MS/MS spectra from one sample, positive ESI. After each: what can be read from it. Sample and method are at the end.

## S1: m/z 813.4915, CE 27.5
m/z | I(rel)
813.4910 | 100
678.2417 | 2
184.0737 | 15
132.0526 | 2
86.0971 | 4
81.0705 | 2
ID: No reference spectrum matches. No formula scored well. Small ions: 86.0971 C5H12N+, 81.0705 C6H9+.

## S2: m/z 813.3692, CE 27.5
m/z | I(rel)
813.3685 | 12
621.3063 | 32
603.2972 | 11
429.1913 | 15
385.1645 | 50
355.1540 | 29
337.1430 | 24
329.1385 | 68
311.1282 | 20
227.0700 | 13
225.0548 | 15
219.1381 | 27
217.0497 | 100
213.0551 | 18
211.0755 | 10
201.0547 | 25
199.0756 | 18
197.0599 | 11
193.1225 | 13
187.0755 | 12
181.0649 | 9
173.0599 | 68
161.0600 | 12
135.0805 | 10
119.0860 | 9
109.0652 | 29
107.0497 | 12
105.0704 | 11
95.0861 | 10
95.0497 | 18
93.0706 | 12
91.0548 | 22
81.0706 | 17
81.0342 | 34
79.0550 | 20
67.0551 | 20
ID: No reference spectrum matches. No formula scored well. Small ions: 135.0805 C9H11O+, 119.0860 C9H11+, 109.0652 C7H9O+, 107.0497 C7H7O+, 105.0704 C8H9+, 95.0861 C7H11+, 95.0497 C6H7O+, 93.0706 C7H9+, 91.0548 C7H7+, 81.0706 C6H9+, 81.0342 C5H5O+, 79.0550 C6H7+.

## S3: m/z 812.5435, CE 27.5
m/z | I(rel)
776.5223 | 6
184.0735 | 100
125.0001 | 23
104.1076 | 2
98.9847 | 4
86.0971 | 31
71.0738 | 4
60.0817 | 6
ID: Likely formula C44H78NO10P ([M+H]+, ion C44H79NO10P+). Estimated probability 0.72.
Peaks:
  776.5223 = C44H75NO8P+ (loss of 2 H2O)
  184.0735 = C5H15NO4P+
  125.0001 = C2H6O4P+
  98.9847 = H4O4P+
  86.0971 = C5H12N+
  60.0817 = C3H10N+

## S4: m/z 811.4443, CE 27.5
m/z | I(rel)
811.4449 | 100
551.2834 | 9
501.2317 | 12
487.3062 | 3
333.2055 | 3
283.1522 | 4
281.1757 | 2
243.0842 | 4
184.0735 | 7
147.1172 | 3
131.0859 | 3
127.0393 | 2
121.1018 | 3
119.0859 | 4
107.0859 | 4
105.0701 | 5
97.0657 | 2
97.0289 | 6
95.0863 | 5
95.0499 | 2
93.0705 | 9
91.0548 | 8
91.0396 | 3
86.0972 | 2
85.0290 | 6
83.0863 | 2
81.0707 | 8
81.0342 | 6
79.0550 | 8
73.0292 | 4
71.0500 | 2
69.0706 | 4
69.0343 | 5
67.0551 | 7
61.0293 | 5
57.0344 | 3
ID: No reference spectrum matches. No formula scored well. Small ions: 147.1172 C11H15+, 131.0859 C10H11+, 127.0393 C6H7O3+, 121.1018 C9H13+, 119.0859 C9H11+, 107.0859 C8H11+, 105.0701 C8H9+, 97.0289 C5H5O2+, 95.0863 C7H11+, 95.0499 C6H7O+, 93.0705 C7H9+, 91.0548 C7H7+, 91.0396 C3H7O3+, 86.0972 C5H12N+, 85.0290 C4H5O2+, 81.0342 C5H5O+, 69.0706 C5H9+.

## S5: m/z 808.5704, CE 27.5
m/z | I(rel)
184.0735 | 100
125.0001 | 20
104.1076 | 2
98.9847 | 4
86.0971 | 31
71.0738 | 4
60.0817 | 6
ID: [M+H]+ of C42H82NO11P; a weak lead is CCCCCCCCCCCCCCCC(=O)OCC(COP(=O)([O-])OCC[N+](C)(C)C)OC(=O)CCCCCCCC1OOC(CCCCCCCC)O1 or something close to it. Estimated probability 0.53.
Peaks:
  184.0735 = C5H15NO4P+
  125.0001 = C2H6O4P+
  86.0971 = C5H12N+
  60.0817 = C3H10N+
Structure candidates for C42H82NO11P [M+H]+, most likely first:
  CCCCCCCCCCCCCCCC(=O)OCC(COP(=O)([O-])OCC[N+](C)(C)C)OC(=O)CCCCCCCC1OOC(CCCCCCCC)O1 (0.33)
  none of these (0.67)

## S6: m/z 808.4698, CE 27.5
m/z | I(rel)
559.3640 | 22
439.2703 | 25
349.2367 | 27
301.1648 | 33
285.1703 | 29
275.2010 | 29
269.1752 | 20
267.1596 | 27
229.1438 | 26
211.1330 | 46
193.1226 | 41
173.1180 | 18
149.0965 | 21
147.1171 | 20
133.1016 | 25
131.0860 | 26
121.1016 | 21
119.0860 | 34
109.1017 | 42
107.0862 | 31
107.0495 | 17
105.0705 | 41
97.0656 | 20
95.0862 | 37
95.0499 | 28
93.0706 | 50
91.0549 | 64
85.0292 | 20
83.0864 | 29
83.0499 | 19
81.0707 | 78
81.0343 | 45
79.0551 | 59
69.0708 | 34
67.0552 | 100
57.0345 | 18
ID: Ion formula probably C39H70NO16+. Estimated probability 0.56.
Peaks:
  439.2703 = C24H39O7+
  349.2367 = C21H33O4+
  301.1648 = C15H25O6+
  285.1703 = C15H25O5+
  275.2010 = C18H27O2+
  269.1752 = C15H25O4+
  267.1596 = C15H23O4+
  229.1438 = C12H21O4+
  211.1330 = C12H19O3+
  193.1226 = C12H17O2+
  173.1180 = C9H17O3+
  149.0965 = C10H13O+
  147.1171 = C11H15+
  133.1016 = C10H13+
  131.0860 = C10H11+
  121.1016 = C9H13+
  119.0860 = C9H11+
  109.1017 = C8H13+
  107.0862 = C8H11+
  107.0495 = C7H7O+
  105.0705 = C8H9+
  97.0656 = C6H9O+
  95.0862 = C7H11+
  95.0499 = C6H7O+
  93.0706 = C7H9+
  91.0549 = C7H7+
  85.0292 = C4H5O2+
  83.0864 = C6H11+
  83.0499 = C5H7O+
  81.0707 = C6H9+
  81.0343 = C5H5O+
  79.0551 = C6H7+
  69.0708 = C5H9+
  67.0552 = C5H7+
  57.0345 = C3H5O+

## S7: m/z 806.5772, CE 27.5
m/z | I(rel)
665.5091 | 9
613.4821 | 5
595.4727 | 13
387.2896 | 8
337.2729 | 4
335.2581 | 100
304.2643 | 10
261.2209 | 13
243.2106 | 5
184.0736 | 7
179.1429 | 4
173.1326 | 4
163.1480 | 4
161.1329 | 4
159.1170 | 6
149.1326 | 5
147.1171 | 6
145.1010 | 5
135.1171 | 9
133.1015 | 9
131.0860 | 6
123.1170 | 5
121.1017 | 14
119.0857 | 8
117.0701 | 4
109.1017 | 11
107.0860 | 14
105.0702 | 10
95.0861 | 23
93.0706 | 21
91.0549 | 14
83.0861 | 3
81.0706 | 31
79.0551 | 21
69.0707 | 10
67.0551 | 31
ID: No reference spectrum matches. No formula scored well. Small ions: 159.1170 C12H15+, 147.1171 C11H15+, 145.1010 C11H13+, 135.1171 C10H15+, 133.1015 C10H13+, 131.0860 C10H11+, 123.1170 C9H15+, 121.1017 C9H13+, 119.0857 C9H11+, 109.1017 C8H13+, 107.0860 C8H11+, 105.0702 C8H9+, 95.0861 C7H11+, 93.0706 C7H9+, 91.0549 C7H7+, 81.0706 C6H9+.

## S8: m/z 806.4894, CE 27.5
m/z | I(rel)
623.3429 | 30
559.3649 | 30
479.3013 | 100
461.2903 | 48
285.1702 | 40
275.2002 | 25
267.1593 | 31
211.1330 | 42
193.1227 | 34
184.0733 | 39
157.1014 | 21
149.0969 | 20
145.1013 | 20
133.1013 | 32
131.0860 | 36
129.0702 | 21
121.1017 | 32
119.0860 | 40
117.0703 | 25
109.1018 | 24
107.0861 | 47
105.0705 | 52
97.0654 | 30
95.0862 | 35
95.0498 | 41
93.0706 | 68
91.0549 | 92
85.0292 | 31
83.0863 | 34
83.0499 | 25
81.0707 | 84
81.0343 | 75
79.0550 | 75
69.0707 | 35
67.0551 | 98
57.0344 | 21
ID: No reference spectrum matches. No formula scored well. Small ions: 157.1014 C12H13+, 149.0969 C10H13O+, 145.1013 C11H13+, 133.1013 C10H13+, 131.0860 C10H11+, 129.0702 C10H9+, 121.1017 C9H13+, 119.0860 C9H11+, 117.0703 C9H9+, 109.1018 C8H13+, 107.0861 C8H11+, 105.0705 C8H9+, 97.0654 C6H9O+, 95.0862 C7H11+, 95.0498 C6H7O+, 93.0706 C7H9+, 91.0549 C7H7+, 83.0863 C6H11+, 83.0499 C5H7O+.

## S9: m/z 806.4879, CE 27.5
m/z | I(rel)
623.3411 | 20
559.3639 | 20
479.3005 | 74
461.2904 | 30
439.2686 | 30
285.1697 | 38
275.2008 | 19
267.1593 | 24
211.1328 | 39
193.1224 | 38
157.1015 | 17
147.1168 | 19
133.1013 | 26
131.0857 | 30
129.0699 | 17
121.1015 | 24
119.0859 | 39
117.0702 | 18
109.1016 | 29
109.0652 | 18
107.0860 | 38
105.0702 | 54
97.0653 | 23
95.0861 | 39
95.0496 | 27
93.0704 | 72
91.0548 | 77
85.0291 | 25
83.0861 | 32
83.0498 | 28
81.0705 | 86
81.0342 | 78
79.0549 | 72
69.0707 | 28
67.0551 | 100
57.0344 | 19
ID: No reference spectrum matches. No formula scored well. Small ions: 157.1015 C12H13+, 147.1168 C11H15+, 133.1013 C10H13+, 131.0857 C10H11+, 129.0699 C10H9+, 121.1015 C9H13+, 119.0859 C9H11+, 117.0702 C9H9+, 109.1016 C8H13+, 109.0652 C7H9O+, 107.0860 C8H11+, 105.0702 C8H9+, 97.0653 C6H9O+, 95.0861 C7H11+, 95.0496 C6H7O+, 93.0704 C7H9+, 91.0548 C7H7+, 85.0291 C4H5O2+, 83.0861 C6H11+, 83.0498 C5H7O+, 81.0705 C6H9+, 81.0342 C5H5O+, 79.0549 C6H7+.

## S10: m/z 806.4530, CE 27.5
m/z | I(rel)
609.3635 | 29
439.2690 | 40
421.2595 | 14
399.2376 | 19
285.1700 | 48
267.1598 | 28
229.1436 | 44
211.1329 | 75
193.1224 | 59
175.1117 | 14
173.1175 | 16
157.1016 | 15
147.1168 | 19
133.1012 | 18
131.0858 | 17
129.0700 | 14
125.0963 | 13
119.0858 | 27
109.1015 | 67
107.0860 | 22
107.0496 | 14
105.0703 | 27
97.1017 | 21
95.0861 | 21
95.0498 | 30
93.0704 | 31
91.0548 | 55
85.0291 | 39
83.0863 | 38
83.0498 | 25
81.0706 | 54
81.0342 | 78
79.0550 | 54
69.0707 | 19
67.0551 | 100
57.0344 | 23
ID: Ion formula probably C39H68NO16+. Estimated probability 0.77.
Peaks:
  609.3635 = C33H53O10+
  439.2690 = C24H39O7+
  421.2595 = C24H37O6+
  399.2376 = C21H35O7+
  285.1700 = C15H25O5+
  267.1598 = C15H23O4+
  229.1436 = C12H21O4+
  211.1329 = C12H19O3+
  193.1224 = C12H17O2+
  175.1117 = C12H15O+
  173.1175 = C9H17O3+
  157.1016 = C12H13+
  147.1168 = C11H15+
  133.1012 = C10H13+
  131.0858 = C10H11+
  129.0700 = C10H9+
  125.0963 = C8H13O+
  119.0858 = C9H11+
  109.1015 = C8H13+
  107.0860 = C8H11+
  107.0496 = C7H7O+
  105.0703 = C8H9+
  97.1017 = C7H13+
  95.0861 = C7H11+
  95.0498 = C6H7O+
  93.0704 = C7H9+
  91.0548 = C7H7+
  85.0291 = C4H5O2+
  83.0863 = C6H11+
  83.0498 = C5H7O+
  81.0706 = C6H9+
  81.0342 = C5H5O+
  79.0550 = C6H7+
  69.0707 = C5H9+
  67.0551 = C5H7+
  57.0344 = C3H5O+

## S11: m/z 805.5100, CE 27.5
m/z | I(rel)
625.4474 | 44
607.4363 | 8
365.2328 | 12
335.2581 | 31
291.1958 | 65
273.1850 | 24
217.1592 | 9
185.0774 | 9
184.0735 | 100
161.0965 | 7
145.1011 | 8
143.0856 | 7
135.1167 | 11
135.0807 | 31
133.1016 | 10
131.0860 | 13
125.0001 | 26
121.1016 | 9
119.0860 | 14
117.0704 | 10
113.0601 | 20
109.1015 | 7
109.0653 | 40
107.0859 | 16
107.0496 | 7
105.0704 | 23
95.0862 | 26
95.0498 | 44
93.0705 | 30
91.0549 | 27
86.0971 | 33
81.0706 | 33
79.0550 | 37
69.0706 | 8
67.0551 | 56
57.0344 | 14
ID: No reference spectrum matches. No formula scored well. Neutral losses: C6H12O6 to 625.4474. Small ions: 145.1011 C11H13+, 143.0856 C11H11+, 135.1167 C10H15+, 135.0807 C9H11O+, 133.1016 C10H13+, 131.0860 C10H11+, 121.1016 C9H13+, 119.0860 C9H11+, 117.0704 C9H9+, 113.0601 C6H9O2+, 109.1015 C8H13+, 109.0653 C7H9O+, 107.0859 C8H11+, 107.0496 C7H7O+, 105.0704 C8H9+, 95.0862 C7H11+, 95.0498 C6H7O+, 93.0705 C7H9+, 91.0549 C7H7+, 86.0971 C5H12N+, 81.0706 C6H9+, 69.0706 C5H9+.

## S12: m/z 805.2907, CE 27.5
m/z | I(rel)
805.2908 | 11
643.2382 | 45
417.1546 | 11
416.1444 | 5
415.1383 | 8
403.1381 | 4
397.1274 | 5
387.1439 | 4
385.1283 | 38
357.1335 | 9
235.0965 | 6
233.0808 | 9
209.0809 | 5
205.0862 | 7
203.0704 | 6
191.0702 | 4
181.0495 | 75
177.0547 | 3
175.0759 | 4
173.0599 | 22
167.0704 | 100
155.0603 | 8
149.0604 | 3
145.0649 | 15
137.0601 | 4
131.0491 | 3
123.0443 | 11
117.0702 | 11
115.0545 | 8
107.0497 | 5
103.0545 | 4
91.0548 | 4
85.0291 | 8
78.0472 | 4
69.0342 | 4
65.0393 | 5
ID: Likely formula C39H48O18 ([M+H]+, ion C39H49O18+). Class: Lignan glycosides. Estimated probability 0.83.
Peaks:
  805.2908 = C39H49O18+ (precursor)
  643.2382 = C33H39O13+
  417.1546 = C22H25O8+
  415.1383 = C22H23O8+
  385.1283 = C21H21O7+
  357.1335 = C20H21O6+
  235.0965 = C13H15O4+
  233.0808 = C13H13O4+
  209.0809 = C11H13O4+
  205.0862 = C12H13O3+
  203.0704 = C12H11O3+
  181.0495 = C9H9O4+
  173.0599 = C11H9O2+
  167.0704 = C9H11O3+
  145.0649 = C10H9O+
  123.0443 = C7H7O2+
  117.0702 = C9H9+
  115.0545 = C9H7+
  107.0497 = C7H7O+
  103.0545 = C8H7+
  91.0548 = C7H7+
  85.0291 = C4H5O2+
  69.0342 = C4H5O+
  65.0393 = C5H5+

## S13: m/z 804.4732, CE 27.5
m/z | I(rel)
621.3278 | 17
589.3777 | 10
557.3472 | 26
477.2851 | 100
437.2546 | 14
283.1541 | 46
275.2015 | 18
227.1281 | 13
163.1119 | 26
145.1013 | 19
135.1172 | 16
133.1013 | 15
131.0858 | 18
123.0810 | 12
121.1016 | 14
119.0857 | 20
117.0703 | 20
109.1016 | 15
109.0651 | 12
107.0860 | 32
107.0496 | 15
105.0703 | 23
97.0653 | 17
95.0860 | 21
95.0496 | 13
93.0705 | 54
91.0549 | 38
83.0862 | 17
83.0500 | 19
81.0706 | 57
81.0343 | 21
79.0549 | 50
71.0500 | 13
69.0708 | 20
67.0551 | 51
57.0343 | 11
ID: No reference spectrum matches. No formula scored well. Small ions: 163.1119 C11H15O+, 145.1013 C11H13+, 135.1172 C10H15+, 133.1013 C10H13+, 131.0858 C10H11+, 123.0810 C8H11O+, 121.1016 C9H13+, 119.0857 C9H11+, 117.0703 C9H9+, 109.1016 C8H13+, 109.0651 C7H9O+, 107.0860 C8H11+, 107.0496 C7H7O+, 105.0703 C8H9+, 97.0653 C6H9O+, 95.0860 C7H11+, 95.0496 C6H7O+, 93.0705 C7H9+, 91.0549 C7H7+, 83.0862 C6H11+, 81.0706 C6H9+, 79.0549 C6H7+.

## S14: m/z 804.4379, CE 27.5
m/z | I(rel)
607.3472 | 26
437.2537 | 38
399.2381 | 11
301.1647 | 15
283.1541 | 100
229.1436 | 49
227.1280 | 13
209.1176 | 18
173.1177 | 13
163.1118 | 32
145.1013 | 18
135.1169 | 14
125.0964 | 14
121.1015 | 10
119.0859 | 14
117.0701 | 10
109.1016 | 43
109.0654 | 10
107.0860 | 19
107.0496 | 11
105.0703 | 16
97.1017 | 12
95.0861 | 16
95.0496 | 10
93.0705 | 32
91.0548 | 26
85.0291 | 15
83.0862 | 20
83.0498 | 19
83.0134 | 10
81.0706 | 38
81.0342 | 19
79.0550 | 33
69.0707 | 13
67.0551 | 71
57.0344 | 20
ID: Ion formula probably C39H66NO16+. Estimated probability 0.59.
Peaks:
  607.3472 = C33H51O10+
  437.2537 = C24H37O7+
  399.2381 = C21H35O7+
  301.1647 = C15H25O6+
  283.1541 = C15H23O5+
  229.1436 = C12H21O4+
  227.1280 = C12H19O4+
  209.1176 = C12H17O3+
  173.1177 = C9H17O3+
  163.1118 = C11H15O+
  145.1013 = C11H13+
  135.1169 = C10H15+
  125.0964 = C8H13O+
  121.1015 = C9H13+
  119.0859 = C9H11+
  117.0701 = C9H9+
  109.1016 = C8H13+
  109.0654 = C7H9O+
  107.0860 = C8H11+
  107.0496 = C7H7O+
  105.0703 = C8H9+
  97.1017 = C7H13+
  95.0861 = C7H11+
  95.0496 = C6H7O+
  93.0705 = C7H9+
  91.0548 = C7H7+
  85.0291 = C4H5O2+
  83.0862 = C6H11+
  83.0498 = C5H7O+
  83.0134 = C4H3O2+
  81.0706 = C6H9+
  81.0342 = C5H5O+
  79.0550 = C6H7+
  69.0707 = C5H9+
  67.0551 = C5H7+
  57.0344 = C3H5O+

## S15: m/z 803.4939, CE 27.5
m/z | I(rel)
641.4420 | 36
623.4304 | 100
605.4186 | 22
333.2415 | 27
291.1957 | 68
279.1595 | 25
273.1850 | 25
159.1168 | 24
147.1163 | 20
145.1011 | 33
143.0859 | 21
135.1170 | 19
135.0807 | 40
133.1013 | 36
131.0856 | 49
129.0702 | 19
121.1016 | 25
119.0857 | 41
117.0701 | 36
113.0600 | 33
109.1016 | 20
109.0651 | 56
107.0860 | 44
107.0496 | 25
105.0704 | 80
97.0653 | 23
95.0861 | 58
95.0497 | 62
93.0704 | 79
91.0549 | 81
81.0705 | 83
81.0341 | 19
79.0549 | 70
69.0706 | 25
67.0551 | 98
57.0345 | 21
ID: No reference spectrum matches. No formula scored well. Neutral losses: C6H10O5 to 641.4420, C6H12O6 to 623.4304. Small ions: 159.1168 C12H15+, 145.1011 C11H13+, 143.0859 C11H11+, 135.1170 C10H15+, 135.0807 C9H11O+, 133.1013 C10H13+, 131.0856 C10H11+, 129.0702 C10H9+, 121.1016 C9H13+, 119.0857 C9H11+, 117.0701 C9H9+, 113.0600 C6H9O2+, 109.1016 C8H13+, 109.0651 C7H9O+, 107.0860 C8H11+, 107.0496 C7H7O+, 105.0704 C8H9+, 97.0653 C6H9O+, 95.0861 C7H11+, 95.0497 C6H7O+, 93.0704 C7H9+, 91.0549 C7H7+, 81.0705 C6H9+, 81.0341 C5H5O+, 79.0549 C6H7+.

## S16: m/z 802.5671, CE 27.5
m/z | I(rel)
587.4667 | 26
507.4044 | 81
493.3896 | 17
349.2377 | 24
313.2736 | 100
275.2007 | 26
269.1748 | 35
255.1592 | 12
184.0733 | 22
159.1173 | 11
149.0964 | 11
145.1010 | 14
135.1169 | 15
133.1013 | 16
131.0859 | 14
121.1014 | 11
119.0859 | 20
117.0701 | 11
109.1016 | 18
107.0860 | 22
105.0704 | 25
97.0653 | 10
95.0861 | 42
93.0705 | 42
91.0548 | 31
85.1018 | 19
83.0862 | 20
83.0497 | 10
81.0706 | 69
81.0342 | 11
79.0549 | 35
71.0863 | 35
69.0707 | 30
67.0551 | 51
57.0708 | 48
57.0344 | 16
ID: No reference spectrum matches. No formula scored well. Small ions: 159.1173 C12H15+, 149.0964 C10H13O+, 145.1010 C11H13+, 135.1169 C10H15+, 133.1013 C10H13+, 131.0859 C10H11+, 121.1014 C9H13+, 119.0859 C9H11+, 117.0701 C9H9+, 109.1016 C8H13+, 107.0860 C8H11+, 105.0704 C8H9+, 97.0653 C6H9O+, 95.0861 C7H11+, 93.0705 C7H9+, 91.0548 C7H7+, 85.1018 C6H13+, 83.0862 C6H11+, 83.0497 C5H7O+, 81.0706 C6H9+, 81.0342 C5H5O+, 79.0549 C6H7+.

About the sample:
Species named by the depositors: Nyssa sinensis
MS platform: Q Exactive
Project: Reference metabolome of Nyssa sinensis, several tissues, redundant spectra removed
